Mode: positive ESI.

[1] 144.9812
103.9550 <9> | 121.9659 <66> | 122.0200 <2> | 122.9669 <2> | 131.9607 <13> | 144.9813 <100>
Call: Likely inorganic or metal-containing ion. It comes off at 176 s.

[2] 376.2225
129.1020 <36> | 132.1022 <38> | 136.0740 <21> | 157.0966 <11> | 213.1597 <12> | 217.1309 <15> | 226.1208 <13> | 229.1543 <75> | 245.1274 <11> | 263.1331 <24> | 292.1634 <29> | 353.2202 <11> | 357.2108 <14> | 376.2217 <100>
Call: Ion formula probably C20H30N3O4+. It comes off at 177 s.
Structure candidates for C20H29N3O4 [M+H]+, most likely first: Phe-Pro-Ile, CCC(C)C(NC(=O)C1CCCN1C(=O)C(N)Cc1ccccc1)C(=O)O 0.18; CC(C)C(NC(=O)C1CCN(C(=O)C(N)Cc2ccccc2)CC1)C(=O)O 0.11; Pro-Phe-Ile, CCC(C)C(NC(=O)C(Cc1ccccc1)NC(=O)C1CCCN1)C(=O)O 0.05; other 0.66
Peaks: 129.1020 C6H13N2O+; 132.1022 C6H14NO2+; 157.0966 C7H13N2O2+; 213.1597 C11H21N2O2+; 226.1208 C15H16NO+; 229.1543 C11H21N2O3+; 245.1274 C14H17N2O2+; 292.1634 C15H22N3O3+; 376.2217 C20H30N3O4+ (precursor)

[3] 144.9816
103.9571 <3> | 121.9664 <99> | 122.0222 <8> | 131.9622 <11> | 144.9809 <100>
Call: Likely inorganic or metal-containing ion. It comes off at 178 s.

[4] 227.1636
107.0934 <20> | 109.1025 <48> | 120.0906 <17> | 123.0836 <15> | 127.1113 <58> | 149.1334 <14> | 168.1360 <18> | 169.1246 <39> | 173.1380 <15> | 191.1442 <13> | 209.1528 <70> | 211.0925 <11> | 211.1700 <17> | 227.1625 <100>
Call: Likely formula C13H22O3 ([M+H]+, ion C13H23O3+). It comes off at 178 s.

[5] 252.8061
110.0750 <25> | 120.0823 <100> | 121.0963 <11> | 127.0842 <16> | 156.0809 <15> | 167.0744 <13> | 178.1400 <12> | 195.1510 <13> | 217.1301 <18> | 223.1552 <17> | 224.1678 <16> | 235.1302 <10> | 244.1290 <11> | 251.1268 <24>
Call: No formula scored well. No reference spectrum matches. It comes off at 178 s.

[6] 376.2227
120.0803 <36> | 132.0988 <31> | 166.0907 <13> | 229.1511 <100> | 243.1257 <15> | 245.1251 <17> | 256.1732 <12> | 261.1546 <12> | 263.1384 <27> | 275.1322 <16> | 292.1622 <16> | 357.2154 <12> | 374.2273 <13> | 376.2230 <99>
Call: Ion formula probably C17H34N3O4S+. A better scan would help confirm this. It comes off at 179 s.

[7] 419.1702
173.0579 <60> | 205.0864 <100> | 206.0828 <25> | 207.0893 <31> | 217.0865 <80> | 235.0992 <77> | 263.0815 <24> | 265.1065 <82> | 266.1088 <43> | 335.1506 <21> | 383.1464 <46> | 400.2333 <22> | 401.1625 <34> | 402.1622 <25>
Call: [M+H]+ of C22H26O8; a weak lead is syringaresinol, COc1cc(C2OCC3C(c4cc(OC)c(O)c(OC)c4)OCC23)cc(OC)c1O or something close to it. Much of the strong signal is not assigned to this ion. It comes off at 179 s.

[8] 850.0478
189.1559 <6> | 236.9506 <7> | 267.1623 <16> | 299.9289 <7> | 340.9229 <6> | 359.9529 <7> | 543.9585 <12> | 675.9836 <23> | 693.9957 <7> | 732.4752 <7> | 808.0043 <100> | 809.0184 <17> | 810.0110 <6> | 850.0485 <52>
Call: Precursor loses C3H6 to 808.0043. No formula scored well. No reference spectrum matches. It comes off at 179 s.

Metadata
Sample origin: Homo sapiens
Instrument: maXis
Preparation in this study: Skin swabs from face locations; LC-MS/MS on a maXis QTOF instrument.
This injection: time: day 14, 88 hours after use; treatment: Colgate facial cleanser; material: facial skin swab
Study: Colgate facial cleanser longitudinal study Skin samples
Tags: Facial cleanser, skin, temporal
